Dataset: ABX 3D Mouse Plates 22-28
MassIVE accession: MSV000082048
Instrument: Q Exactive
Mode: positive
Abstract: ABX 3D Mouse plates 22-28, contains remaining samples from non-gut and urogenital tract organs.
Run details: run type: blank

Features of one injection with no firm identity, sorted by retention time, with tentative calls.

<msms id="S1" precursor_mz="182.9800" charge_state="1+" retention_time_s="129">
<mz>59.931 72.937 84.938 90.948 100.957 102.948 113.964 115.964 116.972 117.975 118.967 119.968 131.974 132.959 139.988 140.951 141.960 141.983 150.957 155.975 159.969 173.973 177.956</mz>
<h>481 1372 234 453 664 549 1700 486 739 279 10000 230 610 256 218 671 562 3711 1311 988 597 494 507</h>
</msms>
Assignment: Likely inorganic or metal-containing ion.

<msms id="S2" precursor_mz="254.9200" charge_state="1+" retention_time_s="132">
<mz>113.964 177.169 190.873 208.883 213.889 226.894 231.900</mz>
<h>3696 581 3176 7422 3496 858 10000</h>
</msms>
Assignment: Likely inorganic or metal-containing ion.

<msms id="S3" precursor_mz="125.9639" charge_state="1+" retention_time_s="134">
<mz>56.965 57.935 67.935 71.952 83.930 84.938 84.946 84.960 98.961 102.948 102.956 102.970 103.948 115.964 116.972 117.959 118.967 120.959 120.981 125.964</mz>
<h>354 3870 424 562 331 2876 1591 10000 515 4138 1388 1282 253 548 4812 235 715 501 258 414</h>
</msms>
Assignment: Likely inorganic or metal-containing ion.

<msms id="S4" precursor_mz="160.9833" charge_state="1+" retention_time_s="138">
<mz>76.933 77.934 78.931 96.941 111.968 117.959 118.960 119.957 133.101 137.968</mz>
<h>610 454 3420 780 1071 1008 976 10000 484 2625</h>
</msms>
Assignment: Likely inorganic or metal-containing ion.

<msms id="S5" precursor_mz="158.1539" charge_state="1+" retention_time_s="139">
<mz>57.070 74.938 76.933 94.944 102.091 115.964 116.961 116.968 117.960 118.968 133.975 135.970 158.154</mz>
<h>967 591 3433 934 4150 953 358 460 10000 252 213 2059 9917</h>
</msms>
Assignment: Tentative composition C9H20NO+. Much of the strong signal is not assigned to this ion.

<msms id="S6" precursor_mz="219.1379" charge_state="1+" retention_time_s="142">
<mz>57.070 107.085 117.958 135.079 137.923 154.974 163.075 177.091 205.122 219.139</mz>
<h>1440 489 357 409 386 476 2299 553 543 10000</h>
<annotation>"C4H9+" "C8H11+" "" "C9H11O+ (C5H8O lost)" "" "" "C10H11O2+ (C4H8 lost)" "C11H13O2+ (C3H6 lost)" "C13H17O2+ (CH2 lost)" "precursor"</annotation>
</msms>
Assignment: Likely formula C14H18O2 ([M+H]+, ion C14H19O2+).

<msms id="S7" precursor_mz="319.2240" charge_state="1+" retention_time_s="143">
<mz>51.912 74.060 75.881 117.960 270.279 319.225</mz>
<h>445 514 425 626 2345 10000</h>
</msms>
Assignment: Ion formula C18H32NaO3+; adduct and structure open. Another ion of the same compound would help confirm this.

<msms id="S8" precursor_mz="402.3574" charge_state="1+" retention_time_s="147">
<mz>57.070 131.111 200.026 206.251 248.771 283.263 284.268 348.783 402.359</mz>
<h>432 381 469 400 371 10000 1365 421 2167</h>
<annotation>"C4H9+" "" "" "" "" "C18H35O2+" "" "" "precursor"</annotation>
</msms>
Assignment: Tentative composition C23H48NO4+.

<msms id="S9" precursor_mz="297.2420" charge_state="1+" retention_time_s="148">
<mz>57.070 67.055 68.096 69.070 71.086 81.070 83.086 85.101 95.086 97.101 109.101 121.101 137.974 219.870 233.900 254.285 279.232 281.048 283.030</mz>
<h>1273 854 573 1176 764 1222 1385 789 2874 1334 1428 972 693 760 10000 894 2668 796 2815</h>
<annotation>"C4H9+" "C5H7+" "" "C5H9+" "C5H11+" "C6H9+" "C6H11+" "C6H13+" "C7H11+" "C7H13+" "C8H13+" "C9H13+" "" "" "" "" "C18H31O2+ (H2O lost)" "" ""</annotation>
</msms>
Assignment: Ion formula C18H33O3+; adduct and structure open.

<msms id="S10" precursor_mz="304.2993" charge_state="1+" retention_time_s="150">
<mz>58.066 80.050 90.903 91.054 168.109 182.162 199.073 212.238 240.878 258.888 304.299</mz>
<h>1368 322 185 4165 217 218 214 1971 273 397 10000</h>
<annotation>"C3H8N+" "C5H6N+" "" "C7H7+" "" "" "" "C14H30N+ (C7H8 lost)" "" "" "precursor"</annotation>
</msms>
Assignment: Tentatively Benzododecinium, CCCCCCCCCCCC[N+](C)(C)Cc1ccccc1 or a related isomer (C21H38N, [M]+).
Ranked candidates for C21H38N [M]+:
- Benzododecinium, CCCCCCCCCCCC[N+](C)(C)Cc1ccccc1: 0.63
- something else: 0.37

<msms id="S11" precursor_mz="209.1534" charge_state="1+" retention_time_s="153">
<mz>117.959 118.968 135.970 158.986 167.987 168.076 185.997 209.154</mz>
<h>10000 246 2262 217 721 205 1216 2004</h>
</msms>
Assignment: Tentative composition C13H21O2+. Another ion of the same compound would help confirm this. Much of the strong signal is not assigned to this ion.

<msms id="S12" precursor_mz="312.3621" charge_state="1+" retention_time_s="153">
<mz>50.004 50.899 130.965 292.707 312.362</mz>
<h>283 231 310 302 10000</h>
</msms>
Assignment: Tentative composition C21H46N+.

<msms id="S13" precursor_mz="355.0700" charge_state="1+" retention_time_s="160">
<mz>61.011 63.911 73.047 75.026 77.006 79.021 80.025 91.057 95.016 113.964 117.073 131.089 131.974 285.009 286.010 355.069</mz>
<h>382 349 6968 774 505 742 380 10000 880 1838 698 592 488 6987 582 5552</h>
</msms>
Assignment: Likely siloxane background ion.

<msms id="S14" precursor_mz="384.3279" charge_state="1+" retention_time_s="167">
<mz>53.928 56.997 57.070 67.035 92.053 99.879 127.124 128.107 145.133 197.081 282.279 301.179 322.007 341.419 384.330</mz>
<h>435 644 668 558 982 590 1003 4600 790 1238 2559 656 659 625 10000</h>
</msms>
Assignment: Ranked ion formulas (unconfirmed): C26H42NO+ (33% of fragment height). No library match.

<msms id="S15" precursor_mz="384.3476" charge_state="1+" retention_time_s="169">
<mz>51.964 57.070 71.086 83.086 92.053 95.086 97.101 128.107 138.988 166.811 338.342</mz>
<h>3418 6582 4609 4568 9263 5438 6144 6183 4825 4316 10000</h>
<annotation>"" "C4H9+" "C5H11+" "C6H11+" "" "C7H11+" "C7H13+" "C7H14NO+" "" "" "C22H44NO+ (CH2O2 lost)"</annotation>
</msms>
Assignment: Likely formula C23H45NO3 ([M+H]+, ion C23H46NO3+).
Ranked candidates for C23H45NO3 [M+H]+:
- Serinolamide A, CCCCCCCCCCCCCC=CCCC(=O)N(C)C(CO)COC: 0.43
- something else: 0.57
